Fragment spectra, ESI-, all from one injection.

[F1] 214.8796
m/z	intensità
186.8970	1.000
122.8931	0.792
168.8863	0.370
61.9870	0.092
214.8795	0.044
Likely inorganic or metal-containing ion. RT = 12.6 min Energy setting: 30.

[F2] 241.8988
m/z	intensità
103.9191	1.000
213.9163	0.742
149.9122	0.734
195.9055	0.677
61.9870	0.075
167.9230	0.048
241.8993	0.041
Likely inorganic or metal-containing ion. RT = 12.7 min Energy setting: 30.

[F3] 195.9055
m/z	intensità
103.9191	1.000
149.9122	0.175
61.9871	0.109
Likely inorganic or metal-containing ion. RT = 12.7 min Energy setting: 30.

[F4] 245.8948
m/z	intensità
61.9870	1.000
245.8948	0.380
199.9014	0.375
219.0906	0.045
Likely inorganic or metal-containing ion. A better scan would help confirm this. RT = 12.6 min Energy setting: 30.

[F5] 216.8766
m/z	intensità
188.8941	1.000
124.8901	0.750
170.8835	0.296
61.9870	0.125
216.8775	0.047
Likely inorganic or metal-containing ion. RT = 12.7 min Energy setting: 30.

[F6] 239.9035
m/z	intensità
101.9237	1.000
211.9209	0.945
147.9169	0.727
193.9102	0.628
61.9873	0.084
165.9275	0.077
Likely inorganic or metal-containing ion. RT = 12.6 min Energy setting: 30.

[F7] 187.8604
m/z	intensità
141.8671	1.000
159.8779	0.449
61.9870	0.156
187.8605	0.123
Likely inorganic or metal-containing ion. RT = 12.6 min Energy setting: 30.

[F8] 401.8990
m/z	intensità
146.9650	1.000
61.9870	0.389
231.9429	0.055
Likely salt cluster ion: N5O15Na4-. RT = 12.7 min Energy setting: 30.

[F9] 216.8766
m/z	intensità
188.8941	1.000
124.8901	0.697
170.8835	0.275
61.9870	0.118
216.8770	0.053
Likely inorganic or metal-containing ion. RT = 12.6 min Energy setting: 30.

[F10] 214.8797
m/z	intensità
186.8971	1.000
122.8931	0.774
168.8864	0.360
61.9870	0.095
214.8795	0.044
Likely inorganic or metal-containing ion. RT = 12.7 min Energy setting: 30.

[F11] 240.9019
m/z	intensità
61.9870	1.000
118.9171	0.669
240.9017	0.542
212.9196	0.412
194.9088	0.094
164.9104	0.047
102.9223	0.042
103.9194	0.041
Likely inorganic or metal-containing ion. RT = 12.6 min Energy setting: 30.

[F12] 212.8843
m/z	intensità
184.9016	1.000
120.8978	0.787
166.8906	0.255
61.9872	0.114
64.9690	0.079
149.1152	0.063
Likely inorganic or metal-containing ion. RT = 12.7 min Energy setting: 30.

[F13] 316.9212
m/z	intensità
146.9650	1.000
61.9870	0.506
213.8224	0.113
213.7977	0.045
Likely salt cluster ion: N4O12Na3-. RT = 12.7 min Energy setting: 30.

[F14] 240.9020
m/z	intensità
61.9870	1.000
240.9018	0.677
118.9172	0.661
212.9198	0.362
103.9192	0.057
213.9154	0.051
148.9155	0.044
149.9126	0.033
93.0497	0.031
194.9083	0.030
Likely inorganic or metal-containing ion. RT = 12.7 min Energy setting: 30.

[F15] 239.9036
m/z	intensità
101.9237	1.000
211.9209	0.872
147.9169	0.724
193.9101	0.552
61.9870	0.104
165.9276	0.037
Likely inorganic or metal-containing ion. RT = 12.7 min Energy setting: 30.

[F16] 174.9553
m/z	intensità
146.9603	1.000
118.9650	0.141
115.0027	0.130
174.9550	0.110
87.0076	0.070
Likely inorganic or metal-containing ion. RT = 12.7 min Energy setting: 30.

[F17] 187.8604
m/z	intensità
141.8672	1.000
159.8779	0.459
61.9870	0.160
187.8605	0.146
Likely inorganic or metal-containing ion. RT = 12.7 min Energy setting: 30.

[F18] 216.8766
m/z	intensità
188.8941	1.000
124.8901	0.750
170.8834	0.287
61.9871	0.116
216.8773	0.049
Likely inorganic or metal-containing ion. RT = 12.7 min Energy setting: 30.

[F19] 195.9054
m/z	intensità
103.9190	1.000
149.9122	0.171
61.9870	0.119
Likely inorganic or metal-containing ion. RT = 12.6 min Energy setting: 30.

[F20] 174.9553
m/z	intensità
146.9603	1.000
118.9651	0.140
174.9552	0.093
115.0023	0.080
Likely inorganic or metal-containing ion. RT = 12.6 min Energy setting: 30.

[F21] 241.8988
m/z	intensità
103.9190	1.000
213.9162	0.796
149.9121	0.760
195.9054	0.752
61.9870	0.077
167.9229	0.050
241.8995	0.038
Likely inorganic or metal-containing ion. RT = 12.6 min Energy setting: 30.

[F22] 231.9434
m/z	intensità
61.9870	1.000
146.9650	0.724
Likely salt cluster ion: N3O9Na2-. RT = 12.7 min Energy setting: 30.

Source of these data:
Source: Arabidopsis thaliana
Mass spectrometer: Thermo Q Exactive HF hybrid Orbitrap
Method: HILIC amide, negative mode
Material: plant tissue
Project: Arabidopsis Nit1 knockout metabolomics
Accession: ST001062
